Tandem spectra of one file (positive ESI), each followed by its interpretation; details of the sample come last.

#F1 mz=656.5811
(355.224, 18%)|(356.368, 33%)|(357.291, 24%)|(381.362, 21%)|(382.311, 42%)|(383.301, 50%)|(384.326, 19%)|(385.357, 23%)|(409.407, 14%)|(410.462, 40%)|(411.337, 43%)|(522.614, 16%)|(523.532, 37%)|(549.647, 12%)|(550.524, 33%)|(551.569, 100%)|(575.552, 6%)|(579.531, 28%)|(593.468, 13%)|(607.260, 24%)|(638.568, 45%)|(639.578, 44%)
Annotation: Ion formula probably C39H78NO6+. It comes off at 3719 s.

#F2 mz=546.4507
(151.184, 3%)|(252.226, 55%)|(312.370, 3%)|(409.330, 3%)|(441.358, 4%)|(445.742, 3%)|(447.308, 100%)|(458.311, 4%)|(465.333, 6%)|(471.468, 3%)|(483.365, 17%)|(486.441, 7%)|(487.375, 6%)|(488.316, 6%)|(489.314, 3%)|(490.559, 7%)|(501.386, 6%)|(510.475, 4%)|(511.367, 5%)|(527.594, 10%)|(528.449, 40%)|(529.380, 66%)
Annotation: Ion formula C34H60NO4+; adduct and structure open. This scan alone may not settle the call. Much of the strong signal is not assigned to this ion. It comes off at 3721 s.

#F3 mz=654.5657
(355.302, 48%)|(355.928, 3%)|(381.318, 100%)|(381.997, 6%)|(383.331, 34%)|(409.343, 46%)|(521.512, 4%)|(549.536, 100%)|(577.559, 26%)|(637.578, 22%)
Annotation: Ion formula C39H76NO6+; adduct and structure open. This scan alone may not settle the call. It comes off at 3724 s.

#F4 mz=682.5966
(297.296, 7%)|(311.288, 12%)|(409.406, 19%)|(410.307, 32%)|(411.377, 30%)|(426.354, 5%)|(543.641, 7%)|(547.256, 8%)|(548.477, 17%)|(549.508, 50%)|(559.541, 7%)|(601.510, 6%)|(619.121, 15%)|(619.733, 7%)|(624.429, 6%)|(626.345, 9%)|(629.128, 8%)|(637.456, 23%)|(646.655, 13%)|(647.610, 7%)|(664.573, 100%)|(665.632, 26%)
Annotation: Likely siloxane background ion. This scan alone may not settle the call. Estimated probability 0.93. It comes off at 3724 s.

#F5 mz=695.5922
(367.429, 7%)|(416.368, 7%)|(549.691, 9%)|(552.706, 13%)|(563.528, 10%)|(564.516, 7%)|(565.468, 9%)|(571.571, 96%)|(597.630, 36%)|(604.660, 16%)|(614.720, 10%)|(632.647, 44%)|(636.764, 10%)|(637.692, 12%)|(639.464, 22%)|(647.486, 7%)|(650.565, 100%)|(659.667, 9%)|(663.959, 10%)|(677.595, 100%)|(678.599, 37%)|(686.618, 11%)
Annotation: Ion formula C41H79N2O6+; adduct and structure open. Another ion of the same compound would help confirm this. It comes off at 3726 s.

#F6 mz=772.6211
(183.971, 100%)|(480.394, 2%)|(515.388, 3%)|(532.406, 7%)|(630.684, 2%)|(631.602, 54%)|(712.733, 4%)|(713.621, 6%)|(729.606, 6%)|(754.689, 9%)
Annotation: Ion formula probably C44H87NO7P+. It comes off at 3727 s.

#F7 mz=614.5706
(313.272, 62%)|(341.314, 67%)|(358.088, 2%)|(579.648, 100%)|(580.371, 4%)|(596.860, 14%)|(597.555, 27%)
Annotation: Ion formula C37H76NO5+; adduct and structure open. It comes off at 3743 s.

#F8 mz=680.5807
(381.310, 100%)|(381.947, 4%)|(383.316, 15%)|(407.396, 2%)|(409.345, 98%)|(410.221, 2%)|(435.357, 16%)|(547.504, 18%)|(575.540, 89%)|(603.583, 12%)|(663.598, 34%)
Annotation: Ion formula C41H78NO6+; adduct and structure open. This scan alone may not settle the call. It comes off at 3744 s.

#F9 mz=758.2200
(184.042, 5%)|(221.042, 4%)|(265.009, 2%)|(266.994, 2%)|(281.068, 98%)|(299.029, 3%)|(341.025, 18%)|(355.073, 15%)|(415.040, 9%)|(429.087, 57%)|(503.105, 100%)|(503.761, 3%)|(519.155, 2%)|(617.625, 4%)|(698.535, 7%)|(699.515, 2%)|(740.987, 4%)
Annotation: Likely siloxane background ion. This scan alone may not settle the call. Estimated probability 0.93. It comes off at 3747 s.

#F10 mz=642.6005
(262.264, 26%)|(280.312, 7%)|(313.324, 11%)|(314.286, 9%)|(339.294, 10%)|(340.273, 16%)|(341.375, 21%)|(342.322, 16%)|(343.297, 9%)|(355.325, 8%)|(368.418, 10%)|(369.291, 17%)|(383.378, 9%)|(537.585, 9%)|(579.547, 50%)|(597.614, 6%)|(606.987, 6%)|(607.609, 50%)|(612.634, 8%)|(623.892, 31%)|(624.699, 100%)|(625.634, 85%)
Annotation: Ion formula probably C39H80NO5+. This scan alone may not settle the call. Much of the strong signal is not assigned to this ion. It comes off at 3751 s.

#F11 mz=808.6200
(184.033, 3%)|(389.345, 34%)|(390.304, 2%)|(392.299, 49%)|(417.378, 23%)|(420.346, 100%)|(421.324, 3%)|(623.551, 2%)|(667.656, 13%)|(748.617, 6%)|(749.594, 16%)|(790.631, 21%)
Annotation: Ion formula probably C47H87NO7P+. It comes off at 3752 s.

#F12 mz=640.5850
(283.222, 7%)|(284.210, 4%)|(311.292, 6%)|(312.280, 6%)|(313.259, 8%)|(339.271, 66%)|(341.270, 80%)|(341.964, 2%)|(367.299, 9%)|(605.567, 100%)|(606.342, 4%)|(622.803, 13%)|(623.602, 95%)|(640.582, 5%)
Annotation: Ion formula C39H78NO5+; adduct and structure open. This scan alone may not settle the call. Much of the strong signal is not assigned to this ion. It comes off at 3755 s.

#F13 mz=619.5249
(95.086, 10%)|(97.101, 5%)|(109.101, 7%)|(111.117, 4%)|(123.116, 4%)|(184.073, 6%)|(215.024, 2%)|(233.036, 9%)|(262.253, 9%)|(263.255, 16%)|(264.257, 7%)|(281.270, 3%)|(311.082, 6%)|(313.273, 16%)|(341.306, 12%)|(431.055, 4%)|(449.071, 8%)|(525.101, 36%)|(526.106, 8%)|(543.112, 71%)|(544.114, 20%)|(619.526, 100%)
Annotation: Ion formula C37H72NaO5+; adduct and structure open. It comes off at 3755 s.

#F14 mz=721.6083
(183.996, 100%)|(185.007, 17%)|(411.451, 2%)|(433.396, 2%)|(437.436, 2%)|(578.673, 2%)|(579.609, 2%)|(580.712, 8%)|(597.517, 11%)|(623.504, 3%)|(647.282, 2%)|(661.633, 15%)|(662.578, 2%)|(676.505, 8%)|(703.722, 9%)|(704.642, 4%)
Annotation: Ion formula probably C43H81N2O6+. Another ion of the same compound would help confirm this. Much of the strong signal is not assigned to this ion. It comes off at 3759 s.

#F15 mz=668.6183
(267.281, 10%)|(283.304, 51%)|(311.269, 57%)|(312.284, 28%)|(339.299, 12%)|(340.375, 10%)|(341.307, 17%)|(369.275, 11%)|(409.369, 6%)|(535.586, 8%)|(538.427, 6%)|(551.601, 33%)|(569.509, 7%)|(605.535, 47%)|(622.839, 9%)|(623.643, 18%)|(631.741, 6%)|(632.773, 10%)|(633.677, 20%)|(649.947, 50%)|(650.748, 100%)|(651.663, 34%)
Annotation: Ion formula probably C41H82NO5+. Much of the strong signal is not assigned to this ion. It comes off at 3759 s.

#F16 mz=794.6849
(264.237, 54%)|(264.866, 4%)|(368.407, 3%)|(602.727, 5%)|(614.660, 100%) [C43H84N+]|(615.386, 5%)|(616.631, 16%)|(632.646, 31%)|(653.574, 2%)
Annotation: Ion C48H92NO7+, likely [M+H-H2O]+ of C48H93NO8; structure open. Class: Sphingolipids. This scan alone may not settle the call. Estimated probability 0.92. It comes off at 3761 s.

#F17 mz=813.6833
(184.001, 100%) [C3H7NO6P+]|(184.960, 11%)|(629.634, 3%)|(795.705, 6%)|(796.726, 20%)
Annotation: Ion formula probably C47H94N2O6P+. Estimated probability 0.84. It comes off at 3768 s.

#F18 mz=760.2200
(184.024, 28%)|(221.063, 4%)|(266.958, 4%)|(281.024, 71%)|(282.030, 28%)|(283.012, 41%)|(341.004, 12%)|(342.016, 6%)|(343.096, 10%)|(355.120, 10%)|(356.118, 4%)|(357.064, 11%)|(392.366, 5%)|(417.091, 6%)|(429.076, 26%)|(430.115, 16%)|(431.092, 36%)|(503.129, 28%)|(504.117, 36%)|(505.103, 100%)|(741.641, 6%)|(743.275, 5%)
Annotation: Likely siloxane background ion. This scan alone may not settle the call. Estimated probability 0.93. It comes off at 3768 s.

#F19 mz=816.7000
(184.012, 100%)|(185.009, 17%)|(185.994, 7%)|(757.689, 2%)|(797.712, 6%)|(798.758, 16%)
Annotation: Ion formula probably C47H96N2O6P+. The selected precursor is its M+1 isotope peak. It comes off at 3769 s.

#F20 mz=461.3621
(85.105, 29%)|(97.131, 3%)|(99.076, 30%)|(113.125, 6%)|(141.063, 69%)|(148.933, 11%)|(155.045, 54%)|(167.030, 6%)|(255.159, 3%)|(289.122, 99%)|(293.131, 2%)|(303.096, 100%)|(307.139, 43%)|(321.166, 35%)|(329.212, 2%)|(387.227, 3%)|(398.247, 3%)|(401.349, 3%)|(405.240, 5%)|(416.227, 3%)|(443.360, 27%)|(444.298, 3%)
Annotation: Ion formula C29H49O4+; adduct and structure open. This scan alone may not settle the call. Much of the strong signal is not assigned to this ion. It comes off at 3770 s.

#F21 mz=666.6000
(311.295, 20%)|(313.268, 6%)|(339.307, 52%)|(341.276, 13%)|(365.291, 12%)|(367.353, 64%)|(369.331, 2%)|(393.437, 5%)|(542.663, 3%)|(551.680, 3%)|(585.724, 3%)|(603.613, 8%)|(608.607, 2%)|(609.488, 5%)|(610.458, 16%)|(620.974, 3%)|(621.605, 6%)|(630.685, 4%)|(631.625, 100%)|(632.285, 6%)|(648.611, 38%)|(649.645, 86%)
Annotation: Ion formula probably C41H80NO5+. This scan alone may not settle the call. Much of the strong signal is not assigned to this ion. It comes off at 3775 s.

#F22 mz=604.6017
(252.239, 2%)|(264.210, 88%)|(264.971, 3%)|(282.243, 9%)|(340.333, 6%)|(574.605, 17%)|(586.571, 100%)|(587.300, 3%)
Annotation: Ion formula C40H78NO2+; adduct and structure open. This scan alone may not settle the call. It comes off at 3782 s.

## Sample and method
Sample origin: Mus musculus
Acquired on: LTQ Orbitrap Velos
Time: 2 days
Material: lung
Method: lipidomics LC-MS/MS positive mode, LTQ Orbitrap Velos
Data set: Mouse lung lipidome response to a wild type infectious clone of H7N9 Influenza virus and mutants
Tags: omics, lipidomics, H7N9
